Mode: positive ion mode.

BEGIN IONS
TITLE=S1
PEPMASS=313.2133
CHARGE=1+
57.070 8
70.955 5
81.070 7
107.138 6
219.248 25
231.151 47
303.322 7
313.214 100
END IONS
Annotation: Small ions: 81.070 C6H9+, 57.070 C4H9+. No formula scored well. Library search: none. tR 626 s.

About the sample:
Source given for the study: environmental samples
MS platform: Q Exactive HF
Preparation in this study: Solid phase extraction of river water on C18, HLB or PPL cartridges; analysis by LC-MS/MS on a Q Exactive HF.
This injection: material: river water dissolved organic matter; extract: C18 solid phase extraction
Data set: Optimization of Solid Phase Extraction for non-targeted LC-MS/MS analysis of river dissolved organic matter
Keywords: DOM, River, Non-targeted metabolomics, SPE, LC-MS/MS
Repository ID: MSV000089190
